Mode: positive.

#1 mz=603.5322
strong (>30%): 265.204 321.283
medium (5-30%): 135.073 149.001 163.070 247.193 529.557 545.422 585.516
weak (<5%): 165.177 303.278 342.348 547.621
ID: Best ion formula, uncertain: C39H71O4+. This scan alone may not settle the call. Observed at 49.4 min.

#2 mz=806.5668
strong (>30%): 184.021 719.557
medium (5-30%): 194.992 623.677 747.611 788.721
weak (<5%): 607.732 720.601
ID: Best ion formula, uncertain: C46H81NO8P+. This scan alone may not settle the call. Observed at 50.0 min.

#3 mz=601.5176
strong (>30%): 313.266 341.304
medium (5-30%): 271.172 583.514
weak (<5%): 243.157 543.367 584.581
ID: Best ion formula, uncertain: C39H69O4+. Observed at 49.2 min.
Peak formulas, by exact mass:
m/z 341.304 C21H41O3+

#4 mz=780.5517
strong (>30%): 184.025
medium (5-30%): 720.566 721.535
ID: Likely the lipid PC 36:5 (C44H78NO8P, [M+H]+). This ion alone may not settle the call. Observed at 50.0 min.
Peak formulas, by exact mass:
m/z 184.025 C7H6NO5+

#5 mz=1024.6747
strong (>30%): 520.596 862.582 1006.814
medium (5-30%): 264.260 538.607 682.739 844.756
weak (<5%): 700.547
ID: Best ion formula, uncertain: C52H98NO18+. This scan alone may not settle the call. Much of the strong signal is not assigned to this ion. Observed at 49.3 min.

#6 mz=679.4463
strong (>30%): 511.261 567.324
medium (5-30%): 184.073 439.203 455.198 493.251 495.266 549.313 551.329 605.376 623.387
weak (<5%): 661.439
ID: Best ion formula, uncertain: C42H64O5P+. Observed at 49.0 min.
Peak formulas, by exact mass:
m/z 661.439 C42H62O4P+ (loss of H2O)
m/z 623.387 C38H56O5P+ (loss of C4H8)
m/z 605.376 C38H54O4P+ (loss of C4H10O)
m/z 567.324 C34H48O5P+ (loss of C8H16)
m/z 551.329 C34H48O4P+ (loss of C8H16O)
m/z 549.313 C34H46O4P+ (loss of C8H18O)
m/z 511.261 C30H40O5P+ (loss of C12H24)
m/z 495.266 C30H40O4P+ (loss of C12H24O)
m/z 493.251 C30H38O4P+ (loss of C12H26O)
m/z 455.198 C26H32O5P+
m/z 439.203 C26H32O4P+
Possible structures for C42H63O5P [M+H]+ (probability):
CC(C)(C)c1ccc(OP(=O)(Oc2ccc(C(C)(C)C)cc2C(C)(C)C)Oc2ccc(C(C)(C)CO)cc2C(C)(C)C)c(C(C)(C)C)c1 (in silico): 14%
none of these: 86%

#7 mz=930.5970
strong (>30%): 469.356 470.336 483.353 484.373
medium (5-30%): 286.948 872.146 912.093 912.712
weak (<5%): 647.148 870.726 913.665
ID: Best ion formula, uncertain: C49H87NO13P+. What was isolated is the M+2 isotope of that ion. Observed at 49.8 min.

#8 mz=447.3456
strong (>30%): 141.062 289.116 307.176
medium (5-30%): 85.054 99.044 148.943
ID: Best ion formula, uncertain: C28H47O4+. This scan alone may not settle the call. Much of the strong signal is not assigned to this ion. Observed at 49.7 min.

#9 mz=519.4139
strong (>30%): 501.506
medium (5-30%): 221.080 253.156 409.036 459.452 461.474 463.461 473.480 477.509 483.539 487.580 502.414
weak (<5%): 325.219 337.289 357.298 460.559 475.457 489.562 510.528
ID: Best ion formula, uncertain: C31H55N2O4+. This scan alone may not settle the call. Observed at 49.7 min.

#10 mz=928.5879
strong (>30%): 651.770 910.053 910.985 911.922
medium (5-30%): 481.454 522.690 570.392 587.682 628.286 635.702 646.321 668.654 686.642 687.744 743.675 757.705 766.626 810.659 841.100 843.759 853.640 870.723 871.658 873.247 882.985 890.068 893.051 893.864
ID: Best ion formula, uncertain: C49H87NO13P+. Much of the strong signal is not assigned to this ion. Observed at 49.6 min.

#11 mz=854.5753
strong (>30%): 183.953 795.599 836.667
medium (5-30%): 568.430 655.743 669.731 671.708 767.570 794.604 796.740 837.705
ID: Best ion formula, uncertain: C43H85NO13P+. This ion alone may not settle the call. Observed at 49.9 min.

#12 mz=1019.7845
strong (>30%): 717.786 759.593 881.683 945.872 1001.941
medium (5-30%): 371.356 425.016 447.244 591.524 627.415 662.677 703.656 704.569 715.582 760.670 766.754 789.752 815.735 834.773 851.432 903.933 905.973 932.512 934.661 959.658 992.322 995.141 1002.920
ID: Best ion formula, uncertain: C59H107N2O11+. This ion alone may not settle the call. Observed at 49.5 min.

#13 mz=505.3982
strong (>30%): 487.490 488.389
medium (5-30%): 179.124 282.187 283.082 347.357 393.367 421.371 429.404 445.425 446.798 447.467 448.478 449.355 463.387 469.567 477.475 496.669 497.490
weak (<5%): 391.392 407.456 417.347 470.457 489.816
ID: Reads as siloxane background ion. This scan alone may not settle the call. Observed at 49.0 min.

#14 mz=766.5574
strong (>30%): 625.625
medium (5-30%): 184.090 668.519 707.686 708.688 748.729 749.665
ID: Best ion formula, uncertain: C40H81NO10P+. Much of the strong signal is not assigned to this ion. Observed at 49.9 min.

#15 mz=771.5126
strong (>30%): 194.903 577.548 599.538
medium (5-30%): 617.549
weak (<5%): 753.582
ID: Best ion formula, uncertain: C40H77NaO10P+. This ion alone may not settle the call. Observed at 50.0 min.
Peak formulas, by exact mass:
m/z 617.549 C38H74NaO4+ (loss of C2H3O6P)
m/z 599.538 C38H72NaO3+ (loss of C2H5O7P)

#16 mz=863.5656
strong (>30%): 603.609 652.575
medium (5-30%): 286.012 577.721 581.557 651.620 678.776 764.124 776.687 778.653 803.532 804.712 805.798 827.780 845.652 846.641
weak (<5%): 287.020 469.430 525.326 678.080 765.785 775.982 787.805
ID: Best ion formula, uncertain: C45H84O13P+. This ion alone may not settle the call. Observed at 49.9 min.

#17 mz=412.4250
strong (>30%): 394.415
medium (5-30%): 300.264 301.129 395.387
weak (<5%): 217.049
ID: Mass differences fit H2O to 394.415. Candidate ion formulas, none certain: C25H54N3O+ (36% of fragment height). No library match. Observed at 49.7 min.

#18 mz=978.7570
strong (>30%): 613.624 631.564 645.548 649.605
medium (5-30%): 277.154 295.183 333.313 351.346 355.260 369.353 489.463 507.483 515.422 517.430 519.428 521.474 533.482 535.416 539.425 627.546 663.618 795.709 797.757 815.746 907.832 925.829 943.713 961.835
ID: Best ion formula, uncertain: C57H104NO11+. This scan alone may not settle the call. Observed at 49.4 min.

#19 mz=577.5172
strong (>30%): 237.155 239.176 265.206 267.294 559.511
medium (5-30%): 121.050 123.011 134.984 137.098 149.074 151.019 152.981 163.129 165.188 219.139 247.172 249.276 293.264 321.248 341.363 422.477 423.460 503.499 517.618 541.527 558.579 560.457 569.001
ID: Best ion formula, uncertain: C37H69O4+. Observed at 49.7 min.

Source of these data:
Species: Homo sapiens
MS platform: LTQ Orbitrap Velos
Run details: material: Calu-3 2B4 cells; treatment: icMERS-CoV infection; method: lipidomics, positive mode; time: 12 hours
Dataset: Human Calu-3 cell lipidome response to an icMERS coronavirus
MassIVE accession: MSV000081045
